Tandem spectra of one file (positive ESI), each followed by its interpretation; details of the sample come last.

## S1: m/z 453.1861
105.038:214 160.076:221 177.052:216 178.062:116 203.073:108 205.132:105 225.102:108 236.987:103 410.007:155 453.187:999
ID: Ion formula C21H29N2O9+; adduct and structure open. This scan alone may not settle the call. RT 1.4 min.

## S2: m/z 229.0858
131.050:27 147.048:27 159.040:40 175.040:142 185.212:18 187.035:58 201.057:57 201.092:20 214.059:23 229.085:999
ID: Ion formula C14H13O3+; adduct and structure open. RT 1.2 min.

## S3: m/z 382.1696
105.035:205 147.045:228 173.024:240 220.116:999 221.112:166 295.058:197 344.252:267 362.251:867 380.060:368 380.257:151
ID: Ion formula C15H28NO10+; adduct and structure open. This scan alone may not settle the call. Some main peaks are unassigned, so the spectrum may be mixed. RT 1.3 min.

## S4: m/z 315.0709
101.023:56[C4H5O3+] 105.033:999[C7H5O+] 106.035:62 123.045:104[C7H7O2+ (C6H8O7 lost)] 129.021:27 147.026:46 149.058:119 195.064:28 297.063:77 315.068:47[C13H15O9+ (precursor)]
ID: Tentative composition C13H15O9+. This ion alone may not settle the call. RT 1.2 min.

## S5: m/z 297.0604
77.037:76 105.033:999[C7H5O+ (C6H8O7 lost)] 106.039:119 119.036:44 150.030:41 214.920:43 217.005:44 251.052:112 262.069:49 297.062:84[C13H13O8+ (precursor)]
ID: Tentative composition C13H13O8+. RT 1.2 min.

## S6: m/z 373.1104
147.043:98[C9H7O2+] 148.045:22 148.078:24 163.039:105[C9H7O3+] 177.055:34[C10H9O3+ (C4H13NaO7 lost)] 287.110:67[C11H20NaO7+ (C3H2O3 lost)] 289.050:85 329.120:189[C13H22NaO8+ (CO2 lost)] 371.169:86 373.109:999[C14H22NaO10+ (precursor)]
ID: Tentative composition C14H22NaO10+. RT 1.3 min.

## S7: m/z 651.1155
105.035:88 107.085:55[C8H11+] 163.061:57 237.035:62 337.052:999[C13H14NaO9+] 337.107:101[C20H17O5+] 338.054:184 339.120:54[C18H20NaO5+] 363.987:54 423.197:57
ID: Tentative composition C26H28NaO18+. This scan alone may not settle the call. RT 1.2 min.

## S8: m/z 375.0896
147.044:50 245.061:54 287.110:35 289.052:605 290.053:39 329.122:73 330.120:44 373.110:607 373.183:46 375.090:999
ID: Likely formula C13H20O11 ([M+Na]+, ion C13H20NaO11+). RT 1.3 min.

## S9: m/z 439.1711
85.030:38 146.061:34 147.045:56[C9H7O2+] 148.076:189[C9H10NO+] 160.076:430[C10H10NO+] 161.079:85 202.087:113[C12H12NO2+] 322.127:42 364.140:34 439.170:999[C20H27N2O9+ (precursor)]
ID: Likely formula C20H26N2O9 ([M+H]+, ion C20H27N2O9+). This scan alone may not settle the call. RT 1.3 min.
Chance of each structure for C20H26N2O9 [M+H]+: CNCCc1c[nH]c2ccc(OC3OC(COC(=O)CC(=O)O)C(O)C(O)C3O)cc12 (in silico) 0.16; other 0.84

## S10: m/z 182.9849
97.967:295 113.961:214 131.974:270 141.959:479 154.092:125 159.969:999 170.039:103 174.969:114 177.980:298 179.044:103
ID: Reads as inorganic or metal-containing ion. RT 1.2 min.

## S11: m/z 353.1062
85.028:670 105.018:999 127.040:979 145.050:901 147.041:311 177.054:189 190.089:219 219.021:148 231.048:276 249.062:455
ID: Small ions: 145.050 C6H9O4+, 105.018 C3H5O4+, 85.028 C4H5O2+. Formula: undetermined. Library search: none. RT 1.3 min.

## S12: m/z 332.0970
105.033:999[C7H5O+] 106.037:59 123.044:77[C7H7O2+] 129.015:40 149.060:143[C9H9O2+ (C4H9NO7 lost)] 165.037:57 215.021:102 297.057:272 298.062:54 315.064:48
ID: [M+NH4]+ of C13H14O9; best candidate, uncertain: 2-benzoyloxy-3,4,5-trihydroxyhexanedioic acid, O=C(OC(C(=O)O)C(O)C(O)C(O)C(=O)O)c1ccccc1. This scan alone may not settle the call. RT 1.2 min.
Chance of each structure for C13H14O9 [M+NH4]+: 2-benzoyloxy-3,4,5-trihydroxyhexanedioic acid, O=C(OC(C(=O)O)C(O)C(O)C(O)C(=O)O)c1ccccc1 0.51; other 0.49

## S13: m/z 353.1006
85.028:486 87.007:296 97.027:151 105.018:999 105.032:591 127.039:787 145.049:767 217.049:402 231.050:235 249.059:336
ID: Small ions: 127.039 C6H7O3+, 105.018 C3H5O4+, 87.007 C3H3O3+, 85.028 C4H5O2+. Formula: undetermined. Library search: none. RT 1.3 min.

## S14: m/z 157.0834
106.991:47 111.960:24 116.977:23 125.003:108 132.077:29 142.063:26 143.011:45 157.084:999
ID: Ion formula C6H14NaO3+; adduct and structure open. This ion alone may not settle the call. RT 1.3 min.

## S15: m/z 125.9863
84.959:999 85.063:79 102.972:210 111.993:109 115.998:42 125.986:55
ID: Likely calcium adduct ion: CaC3H4NO2+. RT 1.2 min.

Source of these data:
Source: Citrus sinensis
Acquired on: maXis 4G
Preparation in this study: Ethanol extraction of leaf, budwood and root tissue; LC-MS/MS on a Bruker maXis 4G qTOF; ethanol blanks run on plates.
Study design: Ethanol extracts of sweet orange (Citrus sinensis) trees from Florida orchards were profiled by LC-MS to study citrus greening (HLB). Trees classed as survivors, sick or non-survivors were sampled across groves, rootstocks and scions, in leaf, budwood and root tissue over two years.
Strain: Hamlin scion
Material: Leaf
Extract: ethanol
Data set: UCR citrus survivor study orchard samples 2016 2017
